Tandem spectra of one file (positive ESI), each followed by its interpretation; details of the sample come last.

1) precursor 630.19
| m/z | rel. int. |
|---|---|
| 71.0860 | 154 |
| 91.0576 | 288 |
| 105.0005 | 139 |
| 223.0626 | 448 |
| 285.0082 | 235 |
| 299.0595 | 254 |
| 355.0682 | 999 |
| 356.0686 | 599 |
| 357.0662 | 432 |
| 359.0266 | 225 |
Fragments with one fitting formula: 71.0860 C5H11+. Formula: undetermined. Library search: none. RT 20.9 min.

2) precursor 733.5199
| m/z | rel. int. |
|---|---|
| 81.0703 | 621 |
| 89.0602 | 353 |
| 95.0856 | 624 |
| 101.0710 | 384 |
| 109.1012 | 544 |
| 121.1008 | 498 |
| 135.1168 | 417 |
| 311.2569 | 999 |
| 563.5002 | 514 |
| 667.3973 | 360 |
Fragments with one fitting formula: 135.1168 C10H15+, 121.1008 C9H13+, 109.1012 C8H13+, 101.0710 C4H9N2O+, 95.0856 C7H11+, 89.0602 C4H9O2+, 81.0703 C6H9+. Often a marker: 89.0602 (polyethylene glycol unit); isomers are possible. Formula: undetermined. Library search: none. RT 19.6 min.

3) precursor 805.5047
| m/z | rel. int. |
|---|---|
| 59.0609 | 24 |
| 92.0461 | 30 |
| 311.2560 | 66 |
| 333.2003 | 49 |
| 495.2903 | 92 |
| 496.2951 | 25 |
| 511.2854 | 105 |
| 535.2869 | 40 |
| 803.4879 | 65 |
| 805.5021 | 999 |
Fragments with one fitting formula: 59.0609 C2H7N2+. Formula: undetermined. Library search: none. RT 19.4 min.

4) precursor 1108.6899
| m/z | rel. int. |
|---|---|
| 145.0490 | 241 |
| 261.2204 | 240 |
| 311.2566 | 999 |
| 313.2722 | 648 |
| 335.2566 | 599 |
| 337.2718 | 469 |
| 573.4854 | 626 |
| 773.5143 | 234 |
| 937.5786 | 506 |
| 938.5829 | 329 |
Formula: undetermined. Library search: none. RT 19.4 min.

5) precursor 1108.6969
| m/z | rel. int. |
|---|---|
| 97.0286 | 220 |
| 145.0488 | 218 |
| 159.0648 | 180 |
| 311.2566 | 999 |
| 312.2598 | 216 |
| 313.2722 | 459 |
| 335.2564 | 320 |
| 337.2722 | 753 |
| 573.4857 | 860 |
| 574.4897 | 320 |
Fragments with one fitting formula: 97.0286 C5H5O2+. Formula: undetermined. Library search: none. RT 21.4 min.

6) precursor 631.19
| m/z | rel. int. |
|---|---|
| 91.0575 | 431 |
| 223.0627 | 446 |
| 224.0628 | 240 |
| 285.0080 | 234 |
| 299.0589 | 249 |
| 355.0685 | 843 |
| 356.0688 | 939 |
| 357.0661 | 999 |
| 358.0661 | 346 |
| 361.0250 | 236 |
Formula: undetermined. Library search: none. RT 21.0 min.

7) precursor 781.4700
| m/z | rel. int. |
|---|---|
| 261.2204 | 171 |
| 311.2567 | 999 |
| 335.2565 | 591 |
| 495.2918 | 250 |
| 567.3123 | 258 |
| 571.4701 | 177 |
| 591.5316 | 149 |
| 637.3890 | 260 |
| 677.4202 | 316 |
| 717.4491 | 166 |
Formula: undetermined. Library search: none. RT 19.7 min.

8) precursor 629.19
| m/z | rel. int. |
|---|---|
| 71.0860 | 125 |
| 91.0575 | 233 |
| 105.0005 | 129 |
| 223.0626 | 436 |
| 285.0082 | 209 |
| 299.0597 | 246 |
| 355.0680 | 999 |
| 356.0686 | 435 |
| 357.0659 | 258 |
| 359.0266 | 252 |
Fragments with one fitting formula: 71.0860 C5H11+. Formula: undetermined. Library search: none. RT 20.8 min.

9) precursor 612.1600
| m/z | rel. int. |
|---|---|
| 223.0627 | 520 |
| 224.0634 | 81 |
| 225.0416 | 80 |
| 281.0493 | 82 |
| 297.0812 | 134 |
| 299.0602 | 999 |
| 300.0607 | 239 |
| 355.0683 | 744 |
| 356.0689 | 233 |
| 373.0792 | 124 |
Likely siloxane background ion. RT 20.7 min.

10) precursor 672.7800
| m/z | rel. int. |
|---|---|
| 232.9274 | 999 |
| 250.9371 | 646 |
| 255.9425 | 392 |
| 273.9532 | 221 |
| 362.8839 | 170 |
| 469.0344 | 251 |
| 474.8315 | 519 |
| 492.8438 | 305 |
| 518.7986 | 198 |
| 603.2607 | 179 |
Likely inorganic or metal-containing ion. RT 21.8 min.

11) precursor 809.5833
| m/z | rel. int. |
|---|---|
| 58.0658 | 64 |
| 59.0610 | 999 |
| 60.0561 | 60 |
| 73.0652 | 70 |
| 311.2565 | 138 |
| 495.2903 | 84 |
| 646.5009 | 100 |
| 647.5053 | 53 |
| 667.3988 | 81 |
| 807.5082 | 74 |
Fragments with one fitting formula: 73.0652 C4H9O+, 59.0610 C2H7N2+, 58.0658 C3H8N+. Formula: undetermined. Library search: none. RT 19.6 min.

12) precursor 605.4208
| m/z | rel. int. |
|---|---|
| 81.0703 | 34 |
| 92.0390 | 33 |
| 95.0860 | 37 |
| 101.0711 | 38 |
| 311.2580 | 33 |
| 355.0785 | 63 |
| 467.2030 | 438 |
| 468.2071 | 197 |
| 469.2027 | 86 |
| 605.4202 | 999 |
Fragments with one fitting formula: 101.0711 C4H9N2O+, 95.0860 C7H11+, 81.0703 C6H9+. Formula: undetermined. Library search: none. RT 20.3 min.

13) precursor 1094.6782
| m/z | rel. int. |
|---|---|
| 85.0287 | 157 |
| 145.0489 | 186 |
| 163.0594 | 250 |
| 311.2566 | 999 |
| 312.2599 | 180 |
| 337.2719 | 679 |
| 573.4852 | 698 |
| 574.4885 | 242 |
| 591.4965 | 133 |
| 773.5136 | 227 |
Fragments with one fitting formula: 85.0287 C4H5O2+. Formula: undetermined. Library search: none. RT 19.8 min.

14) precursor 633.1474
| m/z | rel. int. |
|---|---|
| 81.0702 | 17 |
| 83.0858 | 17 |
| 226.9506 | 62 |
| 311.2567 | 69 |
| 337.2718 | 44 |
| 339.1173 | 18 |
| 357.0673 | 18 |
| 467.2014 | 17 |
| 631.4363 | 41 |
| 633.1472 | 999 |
Fragments with one fitting formula: 83.0858 C6H11+, 81.0702 C6H9+. Formula: undetermined. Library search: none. RT 20.7 min.

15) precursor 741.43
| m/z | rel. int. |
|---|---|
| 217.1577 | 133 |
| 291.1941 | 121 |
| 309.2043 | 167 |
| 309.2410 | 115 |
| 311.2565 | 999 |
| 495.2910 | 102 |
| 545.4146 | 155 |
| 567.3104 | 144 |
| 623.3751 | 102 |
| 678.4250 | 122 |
Formula: undetermined. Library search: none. RT 19.7 min.

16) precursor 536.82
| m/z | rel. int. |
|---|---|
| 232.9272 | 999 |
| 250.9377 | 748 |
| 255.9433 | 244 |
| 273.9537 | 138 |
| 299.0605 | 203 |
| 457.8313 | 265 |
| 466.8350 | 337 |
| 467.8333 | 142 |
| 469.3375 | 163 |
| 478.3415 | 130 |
Likely inorganic or metal-containing ion. RT 21.9 min.

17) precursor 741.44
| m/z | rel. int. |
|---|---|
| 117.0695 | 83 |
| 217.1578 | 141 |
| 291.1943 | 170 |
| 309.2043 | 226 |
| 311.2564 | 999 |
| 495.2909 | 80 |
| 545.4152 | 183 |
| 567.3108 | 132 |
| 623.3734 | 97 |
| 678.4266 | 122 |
Fragments with one fitting formula: 117.0695 C9H9+. Formula: undetermined. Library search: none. RT 19.5 min.

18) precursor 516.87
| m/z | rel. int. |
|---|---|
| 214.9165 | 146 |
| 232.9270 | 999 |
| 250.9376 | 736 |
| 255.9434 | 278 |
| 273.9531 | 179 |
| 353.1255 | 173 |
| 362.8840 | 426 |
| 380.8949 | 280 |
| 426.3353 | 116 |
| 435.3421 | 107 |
Likely inorganic or metal-containing ion. RT 21.7 min.

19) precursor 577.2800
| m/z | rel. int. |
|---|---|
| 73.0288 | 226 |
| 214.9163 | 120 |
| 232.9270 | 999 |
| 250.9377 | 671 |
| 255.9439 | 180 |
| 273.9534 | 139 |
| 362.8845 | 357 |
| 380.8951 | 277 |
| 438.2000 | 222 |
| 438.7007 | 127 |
Fragments with one fitting formula: 73.0288 C3H5O2+. Formula: undetermined. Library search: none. RT 21.7 min.

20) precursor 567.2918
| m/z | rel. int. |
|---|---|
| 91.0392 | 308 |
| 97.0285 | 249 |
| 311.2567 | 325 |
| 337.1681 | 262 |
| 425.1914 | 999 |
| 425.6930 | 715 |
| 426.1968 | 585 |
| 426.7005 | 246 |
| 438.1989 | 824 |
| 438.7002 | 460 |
Fragments with one fitting formula: 97.0285 C5H5O2+, 91.0392 C3H7O3+. Formula: undetermined. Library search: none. RT 21.6 min.

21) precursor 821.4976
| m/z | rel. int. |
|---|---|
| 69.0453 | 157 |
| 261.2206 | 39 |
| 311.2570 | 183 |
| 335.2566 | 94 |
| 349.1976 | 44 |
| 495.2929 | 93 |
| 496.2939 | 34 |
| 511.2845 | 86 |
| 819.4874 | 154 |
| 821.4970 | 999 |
Fragments with one fitting formula: 69.0453 C3H5N2+. Formula: undetermined. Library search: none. RT 19.7 min.

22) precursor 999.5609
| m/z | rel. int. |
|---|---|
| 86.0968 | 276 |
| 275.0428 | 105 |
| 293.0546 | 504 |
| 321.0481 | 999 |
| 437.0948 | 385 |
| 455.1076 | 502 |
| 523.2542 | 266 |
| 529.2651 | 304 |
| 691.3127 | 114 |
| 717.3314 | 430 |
Fragments with one fitting formula: 86.0968 C5H12N+. Often a marker: 86.0968 (leucine or isoleucine immonium); isomers are possible. Formula: undetermined. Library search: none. RT 21.6 min.

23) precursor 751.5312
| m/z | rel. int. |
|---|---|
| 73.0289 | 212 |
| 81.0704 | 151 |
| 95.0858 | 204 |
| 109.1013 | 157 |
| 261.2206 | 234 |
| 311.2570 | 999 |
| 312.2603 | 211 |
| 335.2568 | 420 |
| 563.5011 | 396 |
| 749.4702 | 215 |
Fragments with one fitting formula: 109.1013 C8H13+, 95.0858 C7H11+, 81.0704 C6H9+, 73.0289 C3H5O2+. Formula: undetermined. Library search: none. RT 19.8 min.

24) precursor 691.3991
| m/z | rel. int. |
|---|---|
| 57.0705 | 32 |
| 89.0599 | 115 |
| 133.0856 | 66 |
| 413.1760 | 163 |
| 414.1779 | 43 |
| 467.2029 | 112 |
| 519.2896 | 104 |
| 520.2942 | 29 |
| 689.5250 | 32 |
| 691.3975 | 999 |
Fragments with one fitting formula: 89.0599 C4H9O2+, 57.0705 C4H9+. Often a marker: 89.0599 (polyethylene glycol unit); isomers are possible. Formula: undetermined. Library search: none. RT 20.0 min.

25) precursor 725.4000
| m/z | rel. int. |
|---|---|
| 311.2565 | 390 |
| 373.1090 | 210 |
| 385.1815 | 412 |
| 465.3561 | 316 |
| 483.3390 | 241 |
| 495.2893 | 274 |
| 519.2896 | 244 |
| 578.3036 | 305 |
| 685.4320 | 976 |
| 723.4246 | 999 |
Formula: undetermined. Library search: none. RT 19.7 min.

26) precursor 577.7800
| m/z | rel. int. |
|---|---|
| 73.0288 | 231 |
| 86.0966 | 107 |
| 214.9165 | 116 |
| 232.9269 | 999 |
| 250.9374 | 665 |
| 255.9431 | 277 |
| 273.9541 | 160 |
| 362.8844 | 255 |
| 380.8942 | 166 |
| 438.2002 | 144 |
Likely inorganic or metal-containing ion. RT 21.7 min.

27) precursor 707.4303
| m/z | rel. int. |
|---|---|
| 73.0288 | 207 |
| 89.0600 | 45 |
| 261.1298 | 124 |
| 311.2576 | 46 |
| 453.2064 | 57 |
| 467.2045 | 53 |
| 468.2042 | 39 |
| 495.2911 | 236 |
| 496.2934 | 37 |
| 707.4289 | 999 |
Fragments with one fitting formula: 89.0600 C4H9O2+, 73.0288 C3H5O2+. Often a marker: 89.0600 (polyethylene glycol unit); isomers are possible. Formula: undetermined. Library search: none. RT 20.0 min.

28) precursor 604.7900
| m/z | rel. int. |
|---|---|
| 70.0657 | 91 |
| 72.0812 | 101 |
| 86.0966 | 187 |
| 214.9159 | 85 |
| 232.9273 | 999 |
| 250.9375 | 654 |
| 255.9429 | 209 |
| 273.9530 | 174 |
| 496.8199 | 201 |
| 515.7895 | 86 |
Likely inorganic or metal-containing ion. RT 21.8 min.

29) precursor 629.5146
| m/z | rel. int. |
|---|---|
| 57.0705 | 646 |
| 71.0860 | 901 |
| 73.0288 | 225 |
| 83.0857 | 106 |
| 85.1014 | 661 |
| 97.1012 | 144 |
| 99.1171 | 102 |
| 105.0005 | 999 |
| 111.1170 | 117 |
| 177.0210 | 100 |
Fragments with one fitting formula: 111.1170 C8H15+, 99.1171 C7H15+, 97.1012 C7H13+, 85.1014 C6H13+, 83.0857 C6H11+, 73.0288 C3H5O2+, 71.0860 C5H11+, 57.0705 C4H9+. Formula: undetermined. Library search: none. RT 20.4 min.

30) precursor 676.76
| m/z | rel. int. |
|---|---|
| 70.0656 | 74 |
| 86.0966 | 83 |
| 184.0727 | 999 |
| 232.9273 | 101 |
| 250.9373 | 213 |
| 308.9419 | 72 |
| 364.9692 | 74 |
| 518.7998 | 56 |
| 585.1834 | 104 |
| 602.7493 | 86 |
Fragments with one fitting formula: 86.0966 C5H12N+, 70.0656 C4H8N+. Formula: undetermined. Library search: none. RT 21.9 min.

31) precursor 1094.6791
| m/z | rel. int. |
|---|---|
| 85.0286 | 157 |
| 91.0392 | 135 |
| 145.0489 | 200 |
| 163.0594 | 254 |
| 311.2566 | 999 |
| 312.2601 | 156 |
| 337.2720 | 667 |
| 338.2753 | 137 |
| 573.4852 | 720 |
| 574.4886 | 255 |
Fragments with one fitting formula: 91.0392 C3H7O3+, 85.0286 C4H5O2+. Formula: undetermined. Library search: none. RT 20.7 min.

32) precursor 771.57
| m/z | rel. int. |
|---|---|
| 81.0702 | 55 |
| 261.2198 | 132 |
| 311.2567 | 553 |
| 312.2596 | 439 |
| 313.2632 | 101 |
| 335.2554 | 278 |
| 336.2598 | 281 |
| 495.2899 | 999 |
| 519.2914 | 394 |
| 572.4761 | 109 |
Fragments with one fitting formula: 81.0702 C6H9+. Formula: undetermined. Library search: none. RT 19.6 min.

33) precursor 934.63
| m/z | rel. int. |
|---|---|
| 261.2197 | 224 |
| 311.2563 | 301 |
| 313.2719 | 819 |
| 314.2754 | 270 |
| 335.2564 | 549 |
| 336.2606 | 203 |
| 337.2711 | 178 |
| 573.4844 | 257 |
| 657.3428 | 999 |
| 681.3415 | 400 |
Formula: undetermined. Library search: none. RT 19.8 min.

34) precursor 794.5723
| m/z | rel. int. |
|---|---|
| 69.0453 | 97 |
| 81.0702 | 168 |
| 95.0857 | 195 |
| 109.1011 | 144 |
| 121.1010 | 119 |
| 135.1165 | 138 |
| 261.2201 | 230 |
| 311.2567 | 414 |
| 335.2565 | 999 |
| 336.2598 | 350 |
Fragments with one fitting formula: 135.1165 C10H15+, 121.1010 C9H13+, 109.1011 C8H13+, 95.0857 C7H11+, 81.0702 C6H9+, 69.0453 C3H5N2+. Formula: undetermined. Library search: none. RT 19.6 min.

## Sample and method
Sample origin: Nostoc punctiforme
MS platform: Q Exactive
Preparation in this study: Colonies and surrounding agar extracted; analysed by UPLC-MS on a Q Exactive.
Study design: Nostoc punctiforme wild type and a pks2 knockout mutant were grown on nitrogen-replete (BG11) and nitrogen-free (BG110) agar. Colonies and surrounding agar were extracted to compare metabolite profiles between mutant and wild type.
Sample: genotype: wild type; strain: ATCC 29133 (PCC 73102); extract: agar surrounding colonies
Project: Nostoc punctiforme ATCC 29133
